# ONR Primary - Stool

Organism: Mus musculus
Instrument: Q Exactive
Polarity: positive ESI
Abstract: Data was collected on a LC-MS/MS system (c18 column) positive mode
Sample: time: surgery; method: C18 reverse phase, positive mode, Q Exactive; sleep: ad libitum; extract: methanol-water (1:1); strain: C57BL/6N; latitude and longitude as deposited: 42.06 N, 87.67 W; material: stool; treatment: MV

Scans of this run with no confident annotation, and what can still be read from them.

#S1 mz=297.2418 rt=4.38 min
**Very strong** 67.054 [C5H7+] / 81.070 [C6H9+] / 95.085 [C7H11+] / 109.101 [C8H13+] / 279.231 [C18H31O2+ (H2O lost)]
**Strong** 69.070 [C5H9+] / 83.086 [C6H11+] / 93.070 [C7H9+] / 107.085 [C8H11+] / 121.101 [C9H13+] / 123.117 [C9H15+] / 135.117 [C10H15+] / 261.221 [C18H29O+ (2 H2O lost)]
**Medium** 97.101 [C7H13+]
Result: A weak lead: FA 18:1;O2, C18H34O4, [M+H-H2O]+. Estimated probability 0.55.

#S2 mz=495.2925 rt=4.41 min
**Very strong** 267.174 [C19H23O+] / 285.185 [C19H25O2+] / 303.194 [C19H27O3+]
**Strong** 99.044 [C5H7O2+] / 159.117 [C12H15+] / 165.054 [C9H9O3+] / 182.081 / 249.163 [C19H21+] / 495.296 [precursor]
**Medium** 81.070 [C6H9+] / 97.101 [C7H13+] / 136.076 / 145.101 [C11H13+] / 147.117 [C11H15+]
Result: Best ion formula, uncertain: C27H43O8+. This scan alone may not settle the call. Estimated probability 0.74.

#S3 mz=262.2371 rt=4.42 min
**Very strong** 214.217 [C13H28NO+ (CH4O2 lost)] / 262.238 [precursor]
**Strong** 93.070 [C7H9+] / 217.074
**Medium** 81.070 [C6H9+] / 95.085 [C7H11+] / 107.085 [C8H11+] / 109.101 [C8H13+] / 121.101 [C9H13+] / 147.116 / 159.116 / 199.064 / 218.191 / 245.154
Result: Best ion formula, uncertain: C14H32NO3+. This scan alone may not settle the call. Estimated probability 0.81.

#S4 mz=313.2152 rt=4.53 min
**Very strong** 119.085 [C9H11+] / 133.101 [C10H13+] / 171.116 [C13H15+] / 313.215 [precursor]
**Strong** 128.143 / 145.101 [C11H13+] / 157.101 [C12H13+] / 159.117 [C12H15+] / 185.133 [C14H17+] / 199.148 [C15H19+]
**Medium** 81.070 [C6H9+] / 95.085 [C7H11+] / 109.101 [C8H13+] / 173.132 [C13H17+]
Result: Best ion formula, uncertain: C21H29O2+. Estimated probability 0.81.

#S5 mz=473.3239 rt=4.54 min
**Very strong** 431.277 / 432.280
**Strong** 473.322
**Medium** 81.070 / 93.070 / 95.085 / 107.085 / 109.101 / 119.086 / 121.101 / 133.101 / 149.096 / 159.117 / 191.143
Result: Best ion formula, uncertain: C29H45O5+. This scan alone may not settle the call.

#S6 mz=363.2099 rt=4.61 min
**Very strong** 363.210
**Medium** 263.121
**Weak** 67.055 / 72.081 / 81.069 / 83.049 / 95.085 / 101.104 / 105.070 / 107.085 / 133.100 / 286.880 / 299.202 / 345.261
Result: Formula candidates: C20H31N2O2S+ 0.56. The first would be C20H30N2O2S as [M+H]+. If C20H31N2O2S+: main product ions: 263.121 C14H19N2OS+, 133.100 C10H13+, 107.085 C8H11+, 105.070 C8H9+, 95.085 C7H11+, 83.049 C5H7O+, 81.069 C6H9+, 72.081 C4H10N+, 67.055 C5H7+. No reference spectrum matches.

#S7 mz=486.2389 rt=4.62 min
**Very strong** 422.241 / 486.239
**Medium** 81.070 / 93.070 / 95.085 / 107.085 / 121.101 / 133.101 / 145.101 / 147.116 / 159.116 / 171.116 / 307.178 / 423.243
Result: Fragments with one fitting formula: 171.116 C13H15+, 159.116 C12H15+, 147.116 C11H15+, 145.101 C11H13+, 133.101 C10H13+, 121.101 C9H13+, 107.085 C8H11+, 95.085 C7H11+, 93.070 C7H9+, 81.070 C6H9+. Formula candidates: C24H37N3NaO4S+ 0.08. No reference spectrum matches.

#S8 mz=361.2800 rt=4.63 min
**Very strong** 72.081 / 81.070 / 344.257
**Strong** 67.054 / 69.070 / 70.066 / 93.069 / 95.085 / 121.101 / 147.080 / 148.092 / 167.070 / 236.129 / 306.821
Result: Fragments with one fitting formula: 121.101 C9H13+, 95.085 C7H11+, 93.069 C7H9+, 81.070 C6H9+, 72.081 C4H10N+, 70.066 C4H8N+, 69.070 C5H9+, 67.054 C5H7+. No formula scored well. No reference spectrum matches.
